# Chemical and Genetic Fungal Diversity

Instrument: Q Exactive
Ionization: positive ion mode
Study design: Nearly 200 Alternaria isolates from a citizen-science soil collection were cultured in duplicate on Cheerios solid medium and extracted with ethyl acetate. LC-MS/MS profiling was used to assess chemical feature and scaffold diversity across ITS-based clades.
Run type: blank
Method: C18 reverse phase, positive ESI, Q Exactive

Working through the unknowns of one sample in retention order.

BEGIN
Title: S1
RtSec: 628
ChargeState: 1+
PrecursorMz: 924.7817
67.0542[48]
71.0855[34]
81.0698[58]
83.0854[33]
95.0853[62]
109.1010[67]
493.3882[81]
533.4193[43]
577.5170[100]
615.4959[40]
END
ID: Ion formula probably C55H106NO9+. Another ion of the same compound would help confirm this.
Assigned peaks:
67.0542: C5H7+
71.0855: C5H11+
81.0698: C6H9+
83.0854: C6H11+
95.0853: C7H11+
109.1010: C8H13+
493.3882: C30H53O5+
577.5170: C37H69O4+

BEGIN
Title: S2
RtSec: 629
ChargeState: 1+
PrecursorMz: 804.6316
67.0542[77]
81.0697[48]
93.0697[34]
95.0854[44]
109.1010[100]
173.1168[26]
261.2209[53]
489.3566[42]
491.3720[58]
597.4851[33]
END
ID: Ion formula probably C48H86NO8+.
Assigned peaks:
67.0542: C5H7+
81.0697: C6H9+
93.0697: C7H9+
95.0854: C7H11+
109.1010: C8H13+
173.1168: C9H17O3+
261.2209: C18H29O+
489.3566: C30H49O5+
491.3720: C30H51O5+
597.4851: C39H65O4+

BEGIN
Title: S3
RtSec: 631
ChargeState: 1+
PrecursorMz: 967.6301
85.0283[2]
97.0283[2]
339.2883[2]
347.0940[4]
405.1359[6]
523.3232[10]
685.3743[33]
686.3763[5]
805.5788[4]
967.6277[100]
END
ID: Losses from the precursor: C6H10O5 to 805.5788. Fragments with one fitting formula: 97.0283 C5H5O2+, 85.0283 C4H5O2+. No formula scored well. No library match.

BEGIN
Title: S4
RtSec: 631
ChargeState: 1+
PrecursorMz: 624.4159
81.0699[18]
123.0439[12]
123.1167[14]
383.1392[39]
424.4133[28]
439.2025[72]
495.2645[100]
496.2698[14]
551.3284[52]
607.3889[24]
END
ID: Ion formula probably C38H59NO4P+.
Assigned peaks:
81.0699: C6H9+
123.1167: C9H15+
383.1392: C22H24O4P+
439.2025: C26H32O4P+
495.2645: C30H40O4P+
551.3284: C34H48O4P+ (C4H11N lost)
607.3889: C38H56O4P+ (NH3 lost)
Chance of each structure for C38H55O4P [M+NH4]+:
CC(C)(C)c1ccc(OP(=O)(Oc2ccc(C(C)(C)C)cc2C(C)(C)C)Oc2ccc(C(C)(C)C)cc2C(C)(C)C)cc1 (in silico): 13%
other: 87%

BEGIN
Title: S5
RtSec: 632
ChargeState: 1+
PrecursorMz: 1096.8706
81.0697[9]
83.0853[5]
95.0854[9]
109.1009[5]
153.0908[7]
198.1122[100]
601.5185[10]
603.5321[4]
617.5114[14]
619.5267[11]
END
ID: Fragments with one fitting formula: 153.0908 C9H13O2+, 109.1009 C8H13+, 95.0854 C7H11+, 81.0697 C6H9+. No formula scored well. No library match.

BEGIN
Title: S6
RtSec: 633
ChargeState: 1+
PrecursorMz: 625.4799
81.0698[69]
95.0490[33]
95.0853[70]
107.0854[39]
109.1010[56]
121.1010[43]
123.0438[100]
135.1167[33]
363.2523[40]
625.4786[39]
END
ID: C40H65O5+; most likely C40H64O5 as [M+H]+. No structure assigned. This scan alone may not settle the call.
Assigned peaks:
81.0698: C6H9+
95.0490: C6H7O+
95.0853: C7H11+
107.0854: C8H11+
109.1010: C8H13+
121.1010: C9H13+
123.0438: C7H7O2+
135.1167: C10H15+
363.2523: C22H35O4+
625.4786: C40H65O5+ precursor

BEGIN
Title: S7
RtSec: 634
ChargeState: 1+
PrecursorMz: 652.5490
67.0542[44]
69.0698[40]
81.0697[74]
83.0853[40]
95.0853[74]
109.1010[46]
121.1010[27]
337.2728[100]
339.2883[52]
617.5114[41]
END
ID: Ion formula probably C39H74NO6+.
Assigned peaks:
67.0542: C5H7+
69.0698: C5H9+
81.0697: C6H9+
83.0853: C6H11+
95.0853: C7H11+
109.1010: C8H13+
121.1010: C9H13+
337.2728: C21H37O3+
339.2883: C21H39O3+
617.5114: C39H69O5+ (H2O + NH3 lost)

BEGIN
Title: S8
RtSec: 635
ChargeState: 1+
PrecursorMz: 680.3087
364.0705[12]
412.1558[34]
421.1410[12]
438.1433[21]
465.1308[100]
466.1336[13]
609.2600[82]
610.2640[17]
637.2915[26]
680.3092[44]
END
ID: No formula scored well. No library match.
